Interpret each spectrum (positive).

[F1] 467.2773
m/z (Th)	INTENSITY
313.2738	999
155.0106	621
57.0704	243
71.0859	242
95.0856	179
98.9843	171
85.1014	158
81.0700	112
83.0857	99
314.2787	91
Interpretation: Ion formula probably C22H44O8P+. It comes off at 6.6 min.
Peak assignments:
57.0704 C4H9+
71.0859 C5H11+
81.0700 C6H9+
83.0857 C6H11+
85.1014 C6H13+
95.0856 C7H11+
98.9843 H4O4P+
155.0106 C3H8O5P+
313.2738 C19H37O3+

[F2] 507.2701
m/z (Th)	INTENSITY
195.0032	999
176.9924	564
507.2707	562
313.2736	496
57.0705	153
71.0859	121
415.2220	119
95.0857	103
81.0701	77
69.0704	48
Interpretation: Probably LPG 16:0, C22H45O9P, as [M+Na]+. It comes off at 6.6 min.
Peak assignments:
57.0705 C4H9+
69.0704 C5H9+
71.0859 C5H11+
81.0701 C6H9+
95.0857 C7H11+
176.9924 C3H7NaO5P+
195.0032 C3H9NaO6P+
313.2736 C19H37O3+
415.2220 C19H37NaO6P+
507.2707 C22H45NaO9P+ precursor

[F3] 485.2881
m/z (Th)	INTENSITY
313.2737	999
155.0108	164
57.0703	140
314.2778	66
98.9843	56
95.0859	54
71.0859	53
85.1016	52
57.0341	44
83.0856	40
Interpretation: A weak lead: LPG 16:0, C22H45O9P, [M+H]+. It comes off at 6.6 min.
Peak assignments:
57.0341 C3H5O+
57.0703 C4H9+
71.0859 C5H11+
83.0856 C6H11+
85.1016 C6H13+
95.0859 C7H11+
98.9843 H4O4P+
155.0108 C3H8O5P+
313.2737 C19H37O3+

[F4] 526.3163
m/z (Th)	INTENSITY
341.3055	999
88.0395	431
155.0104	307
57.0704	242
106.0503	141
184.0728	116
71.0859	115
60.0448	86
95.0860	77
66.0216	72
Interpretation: A weak lead: LPS 18:0, C24H48NO9P, [M+H]+. It comes off at 6.7 min.
Peak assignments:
57.0704 C4H9+
60.0448 C2H6NO+
71.0859 C5H11+
88.0395 C3H6NO2+
95.0860 C7H11+
106.0503 C3H8NO3+
155.0104 C3H8O5P+
184.0728 C5H15NO4P+
341.3055 C21H41O3+

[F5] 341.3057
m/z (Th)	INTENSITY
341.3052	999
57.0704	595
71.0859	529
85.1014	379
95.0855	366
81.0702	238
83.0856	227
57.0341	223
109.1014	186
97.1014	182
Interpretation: Probably MG 18:0, C21H42O4, as [M+H-H2O]+. It comes off at 6.7 min.
Peak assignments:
57.0341 C3H5O+
57.0704 C4H9+
71.0859 C5H11+
81.0702 C6H9+
83.0856 C6H11+
85.1014 C6H13+
95.0855 C7H11+
97.1014 C7H13+
109.1014 C8H13+
341.3052 C21H41O3+ precursor

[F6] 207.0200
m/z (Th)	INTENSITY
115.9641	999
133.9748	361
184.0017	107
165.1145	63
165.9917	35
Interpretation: Reads as inorganic or metal-containing ion. This scan alone may not settle the call. It comes off at 6.7 min.

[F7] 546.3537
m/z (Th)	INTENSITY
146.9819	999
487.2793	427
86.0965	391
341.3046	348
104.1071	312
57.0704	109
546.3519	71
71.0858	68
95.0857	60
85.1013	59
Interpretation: Ion C26H54NNaO7P+, likely [M+Na]+ of C26H54NO7P; structure open. Class: Glycerophospholipids. It comes off at 6.7 min.
Peak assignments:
57.0704 C4H9+
71.0858 C5H11+
85.1013 C6H13+
86.0965 C5H12N+
95.0857 C7H11+
104.1071 C5H14NO+
146.9819 C2H5NaO4P+
341.3046 C21H41O3+
487.2793 C23H45NaO7P+
546.3519 C26H54NNaO7P+ precursor

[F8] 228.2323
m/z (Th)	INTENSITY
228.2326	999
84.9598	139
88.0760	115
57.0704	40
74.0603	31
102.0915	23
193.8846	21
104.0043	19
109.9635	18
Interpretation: Ion formula C14H30NO+; adduct and structure open. It comes off at 6.8 min.
Peak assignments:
57.0704 C4H9+
74.0603 C3H8NO+
88.0760 C4H10NO+
102.0915 C5H12NO+
228.2326 C14H30NO+ precursor

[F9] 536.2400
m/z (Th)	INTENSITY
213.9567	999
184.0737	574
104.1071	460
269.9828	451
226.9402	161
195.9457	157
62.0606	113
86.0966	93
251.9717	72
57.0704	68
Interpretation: Fragments with one fitting formula: 104.1071 C5H14NO+, 86.0966 C5H12N+, 62.0606 C2H8NO+, 57.0704 C4H9+. No confident formula. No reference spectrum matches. It comes off at 6.8 min.

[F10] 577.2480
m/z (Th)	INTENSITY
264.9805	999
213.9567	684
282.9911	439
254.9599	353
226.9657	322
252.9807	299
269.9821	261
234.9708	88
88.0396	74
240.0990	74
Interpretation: Fragments with one fitting formula: 88.0396 C3H6NO2+. Ranked ion formulas (unconfirmed): C30H41O9S+ (84% of fragment height). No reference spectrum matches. It comes off at 6.8 min.

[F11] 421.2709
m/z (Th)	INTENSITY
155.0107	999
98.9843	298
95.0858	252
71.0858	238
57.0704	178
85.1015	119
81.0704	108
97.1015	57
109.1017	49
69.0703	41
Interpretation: Ion formula probably C21H42O6P+. It comes off at 6.8 min.
Ranked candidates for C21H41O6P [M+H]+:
41% CPA(18:0/0:0), CCCCCCCCCCCCCCCCCC(=O)OCC1COP(=O)(O)O1
59% not listed
Peak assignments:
57.0704 C4H9+
69.0703 C5H9+
71.0858 C5H11+
81.0704 C6H9+
85.1015 C6H13+
95.0858 C7H11+
97.1015 C7H13+
98.9843 H4O4P+
109.1017 C8H13+
155.0107 C3H8O5P+

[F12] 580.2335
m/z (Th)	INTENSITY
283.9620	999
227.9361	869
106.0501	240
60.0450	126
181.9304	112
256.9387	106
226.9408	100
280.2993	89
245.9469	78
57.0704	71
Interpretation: Fragments with one fitting formula: 106.0501 C3H8NO3+, 60.0450 C2H6NO+, 57.0704 C4H9+. No confident formula. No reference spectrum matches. It comes off at 6.9 min.

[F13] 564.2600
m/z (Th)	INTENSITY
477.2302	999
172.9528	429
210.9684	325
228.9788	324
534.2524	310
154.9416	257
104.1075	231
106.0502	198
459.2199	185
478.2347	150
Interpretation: Fragments with one fitting formula: 106.0502 C3H8NO3+, 104.1075 C5H14NO+. No confident formula. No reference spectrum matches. It comes off at 6.9 min.

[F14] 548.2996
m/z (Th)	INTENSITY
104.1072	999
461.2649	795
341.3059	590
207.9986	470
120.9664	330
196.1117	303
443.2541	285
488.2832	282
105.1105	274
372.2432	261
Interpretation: A weak lead: LPS 18:0, C24H48NO9P, [M+Na]+. It comes off at 6.9 min.
Peak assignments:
104.1072 C5H14NO+
196.1117 C14H14N+
207.9986 C3H8NNaO6P+
341.3059 C21H41O3+
443.2541 C21H41NaO6P+
461.2649 C21H43NaO7P+

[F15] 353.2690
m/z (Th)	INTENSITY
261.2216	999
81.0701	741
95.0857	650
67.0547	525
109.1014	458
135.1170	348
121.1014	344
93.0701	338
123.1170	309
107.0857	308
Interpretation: A weak lead: MG 18:3, C21H36O4, [M+H]+. It comes off at 6.9 min.
Peak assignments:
67.0547 C5H7+
81.0701 C6H9+
93.0701 C7H9+
95.0857 C7H11+
107.0857 C8H11+
109.1014 C8H13+
121.1014 C9H13+
123.1170 C9H15+
135.1170 C10H15+
261.2216 C18H29O+

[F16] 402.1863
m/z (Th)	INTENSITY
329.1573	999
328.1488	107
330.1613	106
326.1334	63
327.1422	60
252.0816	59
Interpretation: Ranked ion formulas (unconfirmed): C21H28N3O3S+ (85% of fragment height). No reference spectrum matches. It comes off at 6.9 min.

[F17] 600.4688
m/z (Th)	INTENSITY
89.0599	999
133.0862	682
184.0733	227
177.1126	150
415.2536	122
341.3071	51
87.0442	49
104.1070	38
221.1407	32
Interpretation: Likely Polidocanol, CCCCCCCCCCCCOCCOCCOCCOCCOCCOCCOCCOCCOCCO or a close isomer (C30H62O10, [M+NH4]+). It comes off at 7.0 min.
Ranked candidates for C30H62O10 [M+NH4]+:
84% Polidocanol, CCCCCCCCCCCCOCCOCCOCCOCCOCCOCCOCCOCCOCCO
16% not listed
Peak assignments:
87.0442 C4H7O2+
89.0599 C4H9O2+
133.0862 C6H13O3+
177.1126 C8H17O4+
184.0733 C9H12O4+•
415.2536 C18H39O10+

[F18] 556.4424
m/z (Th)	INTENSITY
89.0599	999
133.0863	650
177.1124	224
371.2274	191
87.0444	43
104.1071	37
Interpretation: Likely Octaethylene glycol monododecyl ether, CCCCCCCCCCCCOCCOCCOCCOCCOCCOCCOCCOCCO or a close isomer (C28H58O9, [M+NH4]+). Class: Organooxygen compounds. It comes off at 7.0 min.
Ranked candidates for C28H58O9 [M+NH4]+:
74% Octaethylene glycol monododecyl ether, CCCCCCCCCCCCOCCOCCOCCOCCOCCOCCOCCOCCO
26% not listed
Peak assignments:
87.0444 C4H7O2+
89.0599 C4H9O2+
133.0863 C6H13O3+
177.1124 C8H17O4+
371.2274 C16H35O9+

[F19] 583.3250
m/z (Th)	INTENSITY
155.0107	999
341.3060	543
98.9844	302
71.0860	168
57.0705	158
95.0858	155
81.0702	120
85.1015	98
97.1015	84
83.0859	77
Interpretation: Probably LPI 18:0, C27H53O12P, as [M+H-H2O]+. It comes off at 7.0 min.
Peak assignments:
57.0705 C4H9+
71.0860 C5H11+
81.0702 C6H9+
83.0859 C6H11+
85.1015 C6H13+
95.0858 C7H11+
97.1015 C7H13+
98.9844 H4O4P+
155.0107 C3H8O5P+
341.3060 C21H41O3+

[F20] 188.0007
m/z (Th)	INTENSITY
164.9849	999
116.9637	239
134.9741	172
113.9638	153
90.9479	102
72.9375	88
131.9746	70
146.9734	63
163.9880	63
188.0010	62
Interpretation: Reads as inorganic or metal-containing ion. It comes off at 7.0 min.

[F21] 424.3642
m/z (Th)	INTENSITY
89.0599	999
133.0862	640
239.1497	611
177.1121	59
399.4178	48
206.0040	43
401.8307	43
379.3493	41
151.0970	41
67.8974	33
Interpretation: Likely Laureth-5, CCCCCCCCCCCCOCCOCCOCCOCCOCCO or a close isomer (C22H46O6, [M+NH4]+). It comes off at 7.0 min.
Ranked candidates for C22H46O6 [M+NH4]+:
48% Laureth-5, CCCCCCCCCCCCOCCOCCOCCOCCOCCO
17% CCCCCCCCCCC(C)OCCOCCOCCOCCOCCO
9% CCCCCCCCCC(CC)OCCOCCOCCOCCOCCO
4% CCCCCCCC(CCCC)OCCOCCOCCOCCOCCO
22% not listed
Peak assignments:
151.0970 C6H15O4+
239.1497 C10H23O6+

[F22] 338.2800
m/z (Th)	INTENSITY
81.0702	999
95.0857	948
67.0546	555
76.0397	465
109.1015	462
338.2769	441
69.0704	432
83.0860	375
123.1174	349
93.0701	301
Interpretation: Ranked ion formulas (unconfirmed): C19H36N3O2+ (97% of fragment height). Under C19H36N3O2+: main product ions: 123.1174 C9H15+, 109.1015 C8H13+, 95.0857 C7H11+, 93.0701 C7H9+, 83.0860 C6H11+, 81.0702 C6H9+, 76.0397 C2H6NO2+, 69.0704 C5H9+, 67.0546 C5H7+. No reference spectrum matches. It comes off at 7.0 min.

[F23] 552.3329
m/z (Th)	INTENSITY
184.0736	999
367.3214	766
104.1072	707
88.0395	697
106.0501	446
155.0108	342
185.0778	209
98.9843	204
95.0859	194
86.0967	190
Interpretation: A weak lead: LPS 20:1, C26H50NO9P, [M+H]+. It comes off at 7.1 min.
Peak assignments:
86.0967 C5H12N+
88.0395 C3H6NO2+
95.0859 C7H11+
98.9843 H4O4P+
104.1072 C5H14NO+
106.0501 C3H8NO3+
155.0108 C3H8O5P+
184.0736 C5H15NO4P+
367.3214 C23H43O3+

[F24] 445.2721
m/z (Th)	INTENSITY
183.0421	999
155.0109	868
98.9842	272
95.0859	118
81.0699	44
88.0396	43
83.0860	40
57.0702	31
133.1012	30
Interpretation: Ranked ion formulas (unconfirmed): C23H42O6P+ (82% of fragment height). The first would be C23H41O6P as [M+H]+. Under C23H42O6P+: fragments: 183.0421 C5H12O5P+, 155.0109 C3H8O5P+, 98.9842 H4O4P+, 95.0859 C7H11+, 83.0860 C6H11+, 81.0699 C6H9+. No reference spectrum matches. It comes off at 7.1 min.

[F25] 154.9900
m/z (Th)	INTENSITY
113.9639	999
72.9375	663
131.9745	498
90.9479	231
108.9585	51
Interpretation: Reads as inorganic or metal-containing ion. It comes off at 7.1 min.

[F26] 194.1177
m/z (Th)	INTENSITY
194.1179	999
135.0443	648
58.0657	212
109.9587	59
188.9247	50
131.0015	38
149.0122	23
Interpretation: [M]+ of C11H16NO2; best candidate, uncertain: (4-carboxyphenyl)methyl-trimethylazanium, C[N+](C)(C)Cc1ccc(C(=O)O)cc1. It comes off at 7.1 min.
Ranked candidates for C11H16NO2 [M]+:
56% (4-carboxyphenyl)methyl-trimethylazanium, C[N+](C)(C)Cc1ccc(C(=O)O)cc1
6% (3-carboxyphenyl)methyl-trimethylazanium, C[N+](C)(C)Cc1cccc(C(=O)O)c1
38% not listed
Peak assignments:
58.0657 C3H8N+
135.0443 C8H7O2+
194.1179 C11H16NO2+ precursor

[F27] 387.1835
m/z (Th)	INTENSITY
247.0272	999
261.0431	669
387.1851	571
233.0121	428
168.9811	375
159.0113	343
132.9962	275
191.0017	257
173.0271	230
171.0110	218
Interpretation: Ranked ion formulas (unconfirmed): C19H31O6S+ (100% of fragment height). Under C19H31O6S+: fragment formulas: 261.0431 C10H13O6S+, 247.0272 C9H11O6S+, 233.0121 C8H9O6S+, 191.0017 C6H7O5S+, 173.0271 C7H9O3S+, 171.0110 C7H7O3S+, 168.9811 C3H5O6S+, 159.0113 C6H7O3S+, 132.9962 C4H5O3S+. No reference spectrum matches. It comes off at 7.1 min.

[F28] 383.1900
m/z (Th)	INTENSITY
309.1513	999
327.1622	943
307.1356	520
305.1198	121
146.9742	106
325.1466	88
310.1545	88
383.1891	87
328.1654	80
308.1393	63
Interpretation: Probably not a sample metabolite as such: iron adduct ion, FeC14H37N3O3S+. It comes off at 7.1 min.

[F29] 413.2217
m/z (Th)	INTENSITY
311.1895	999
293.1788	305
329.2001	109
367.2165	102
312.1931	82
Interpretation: Losses from the precursor: CH2O2 to 367.2165. Ranked ion formulas (unconfirmed): C19H33N4O4S+ (89% of fragment height). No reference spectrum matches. It comes off at 7.1 min.

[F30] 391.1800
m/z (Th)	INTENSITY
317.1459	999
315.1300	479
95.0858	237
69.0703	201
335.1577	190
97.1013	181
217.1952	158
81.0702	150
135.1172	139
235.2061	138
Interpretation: Fragments with one fitting formula: 135.1172 C10H15+, 97.1013 C7H13+, 95.0858 C7H11+, 81.0702 C6H9+, 69.0703 C5H9+. Ranked ion formulas (unconfirmed): C19H27N4O3S+ (91% of fragment height). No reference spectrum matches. It comes off at 7.1 min.

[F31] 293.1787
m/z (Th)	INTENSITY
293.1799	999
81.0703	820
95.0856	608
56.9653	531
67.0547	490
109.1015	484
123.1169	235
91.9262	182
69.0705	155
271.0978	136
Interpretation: Fragments with one fitting formula: 123.1169 C9H15+, 109.1015 C8H13+, 95.0856 C7H11+, 81.0703 C6H9+, 69.0705 C5H9+, 67.0547 C5H7+. No confident formula. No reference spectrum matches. It comes off at 7.1 min.

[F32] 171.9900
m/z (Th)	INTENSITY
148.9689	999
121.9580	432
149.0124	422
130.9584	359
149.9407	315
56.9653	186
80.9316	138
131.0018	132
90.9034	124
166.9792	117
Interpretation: Reads as inorganic or metal-containing ion. It comes off at 7.2 min.

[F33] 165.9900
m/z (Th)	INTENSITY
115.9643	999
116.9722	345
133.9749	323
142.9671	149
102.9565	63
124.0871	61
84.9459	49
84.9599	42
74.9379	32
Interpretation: Reads as inorganic or metal-containing ion. It comes off at 7.2 min.

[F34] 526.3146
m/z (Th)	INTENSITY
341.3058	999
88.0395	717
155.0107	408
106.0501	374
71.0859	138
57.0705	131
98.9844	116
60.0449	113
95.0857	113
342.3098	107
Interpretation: A weak lead: LPS 18:0, C24H48NO9P, [M+H]+. It comes off at 7.2 min.
Peak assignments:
57.0705 C4H9+
60.0449 C2H6NO+
71.0859 C5H11+
88.0395 C3H6NO2+
95.0857 C7H11+
98.9844 H4O4P+
106.0501 C3H8NO3+
155.0107 C3H8O5P+
341.3058 C21H41O3+

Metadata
Sample origin: Mus musculus
MS platform: Q Exactive
Study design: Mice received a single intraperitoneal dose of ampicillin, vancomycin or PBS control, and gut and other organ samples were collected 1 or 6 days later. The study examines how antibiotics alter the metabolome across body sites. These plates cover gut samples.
Extract: methanol-water (1:1)
Method: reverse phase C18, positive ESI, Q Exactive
Material: ileum
Title: ABX 3D Mouse Plates 1-16
